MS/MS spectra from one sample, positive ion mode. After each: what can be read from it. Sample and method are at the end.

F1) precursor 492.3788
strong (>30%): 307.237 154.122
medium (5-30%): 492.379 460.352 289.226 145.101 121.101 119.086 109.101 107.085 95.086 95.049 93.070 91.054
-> Low-mass fragments fit 154.122 C9H16NO+, 121.101 C9H13+, 119.086 C9H11+, 109.101 C8H13+, 107.085 C8H11+, 95.086 C7H11+, 95.049 C6H7O+, 93.070 C7H9+, 91.054 C7H7+. Formula: undetermined. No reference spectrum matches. Observed at 9.0 min.

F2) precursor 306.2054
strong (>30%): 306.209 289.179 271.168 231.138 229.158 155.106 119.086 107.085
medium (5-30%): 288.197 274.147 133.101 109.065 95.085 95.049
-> Low-mass fragments fit 155.106 C9H15O2+, 119.086 C9H11+, 109.065 C7H9O+, 107.085 C8H11+, 95.085 C7H11+, 95.049 C6H7O+. Formula: undetermined. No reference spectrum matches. Observed at 9.5 min.

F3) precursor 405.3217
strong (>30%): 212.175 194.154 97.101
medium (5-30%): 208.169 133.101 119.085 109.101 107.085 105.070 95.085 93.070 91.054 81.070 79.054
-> Low-mass fragments fit 119.085 C9H11+, 109.101 C8H13+, 107.085 C8H11+, 105.070 C8H9+, 97.101 C7H13+, 95.085 C7H11+, 93.070 C7H9+, 91.054 C7H7+, 81.070 C6H9+, 79.054 C6H7+. Often a marker: 91.054 (benzyl or tropylium); isomers are possible. Formula: undetermined. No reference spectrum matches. Observed at 10.2 min.

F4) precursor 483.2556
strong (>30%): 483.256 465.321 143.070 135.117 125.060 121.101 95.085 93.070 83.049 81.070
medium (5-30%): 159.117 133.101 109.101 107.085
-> Low-mass fragments fit 159.117 C12H15+, 143.070 C7H11O3+, 135.117 C10H15+, 125.060 C7H9O2+, 121.101 C9H13+, 109.101 C8H13+, 107.085 C8H11+, 95.085 C7H11+, 93.070 C7H9+, 83.049 C5H7O+, 81.070 C6H9+. Formula: undetermined. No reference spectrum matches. Observed at 10.0 min.

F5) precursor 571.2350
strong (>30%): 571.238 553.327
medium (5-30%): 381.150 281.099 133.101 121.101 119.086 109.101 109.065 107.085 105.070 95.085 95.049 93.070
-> Low-mass fragments fit 121.101 C9H13+, 119.086 C9H11+, 109.101 C8H13+, 109.065 C7H9O+, 107.085 C8H11+, 105.070 C8H9+, 95.085 C7H11+, 95.049 C6H7O+, 93.070 C7H9+. Formula: undetermined. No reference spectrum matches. Observed at 9.3 min.

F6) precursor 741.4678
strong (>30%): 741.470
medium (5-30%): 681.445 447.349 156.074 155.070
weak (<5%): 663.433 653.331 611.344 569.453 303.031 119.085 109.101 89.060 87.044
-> Low-mass fragments fit 155.070 C8H11O3+, 119.085 C9H11+, 109.101 C8H13+, 89.060 C4H9O2+, 87.044 C4H7O2+. Often a marker: 89.060 (polyethylene glycol unit); isomers are possible. Formula: undetermined. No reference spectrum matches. Observed at 9.8 min.

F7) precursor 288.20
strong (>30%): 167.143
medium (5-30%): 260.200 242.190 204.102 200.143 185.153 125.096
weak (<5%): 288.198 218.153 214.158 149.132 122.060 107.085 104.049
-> Low-mass fragments fit 167.143 C11H19O+, 125.096 C8H13O+. Formula: undetermined. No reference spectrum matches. Observed at 9.9 min.

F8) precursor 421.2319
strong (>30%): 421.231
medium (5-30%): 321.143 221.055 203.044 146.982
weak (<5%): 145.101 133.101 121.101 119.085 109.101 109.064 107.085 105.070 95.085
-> Low-mass fragments fit 121.101 C9H13+, 119.085 C9H11+, 109.101 C8H13+, 109.064 C7H9O+, 107.085 C8H11+, 105.070 C8H9+, 95.085 C7H11+. Formula: undetermined. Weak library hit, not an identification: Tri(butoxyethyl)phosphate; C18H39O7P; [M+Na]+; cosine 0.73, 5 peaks. Observed at 10.4 min.

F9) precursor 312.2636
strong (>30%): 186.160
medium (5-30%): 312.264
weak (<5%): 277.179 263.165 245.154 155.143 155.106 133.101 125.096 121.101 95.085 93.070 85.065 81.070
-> Formula: undetermined. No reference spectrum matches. Observed at 9.8 min.

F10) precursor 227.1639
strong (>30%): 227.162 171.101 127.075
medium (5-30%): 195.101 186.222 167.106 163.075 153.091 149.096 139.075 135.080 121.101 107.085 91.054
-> Low-mass fragments fit 171.101 C9H15O3+, 127.075 C7H11O2+, 121.101 C9H13+, 107.085 C8H11+. Formula: undetermined. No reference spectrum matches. Observed at 9.0 min.

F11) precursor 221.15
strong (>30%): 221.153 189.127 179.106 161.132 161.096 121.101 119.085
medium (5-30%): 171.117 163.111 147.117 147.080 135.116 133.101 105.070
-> Low-mass fragments fit 163.111 C11H15O+. Formula: undetermined. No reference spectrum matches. Observed at 8.9 min.

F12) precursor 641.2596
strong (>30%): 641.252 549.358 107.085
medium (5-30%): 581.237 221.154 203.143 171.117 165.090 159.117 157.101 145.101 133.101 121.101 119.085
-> Low-mass fragments fit 171.117 C13H15+, 159.117 C12H15+, 157.101 C12H13+, 121.101 C9H13+, 119.085 C9H11+, 107.085 C8H11+. Formula: undetermined. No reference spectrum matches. Observed at 9.4 min.

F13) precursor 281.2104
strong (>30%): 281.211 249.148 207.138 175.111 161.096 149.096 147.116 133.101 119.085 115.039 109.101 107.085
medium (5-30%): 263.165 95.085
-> Low-mass fragments fit 149.096 C10H13O+, 147.116 C11H15+, 119.085 C9H11+, 115.039 C5H7O3+, 109.101 C8H13+, 107.085 C8H11+, 95.085 C7H11+. Formula: undetermined. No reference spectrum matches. Observed at 9.7 min.

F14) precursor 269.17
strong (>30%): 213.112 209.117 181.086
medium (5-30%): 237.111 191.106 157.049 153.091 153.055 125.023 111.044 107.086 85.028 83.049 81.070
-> Low-mass fragments fit 107.086 C8H11+, 83.049 C5H7O+, 81.070 C6H9+. Formula: undetermined. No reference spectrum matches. Observed at 10.1 min.

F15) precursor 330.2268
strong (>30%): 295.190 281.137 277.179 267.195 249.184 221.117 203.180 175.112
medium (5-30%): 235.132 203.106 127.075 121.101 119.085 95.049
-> Low-mass fragments fit 127.075 C7H11O2+, 121.101 C9H13+, 119.085 C9H11+, 95.049 C6H7O+. Formula: undetermined. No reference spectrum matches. Observed at 8.7 min.
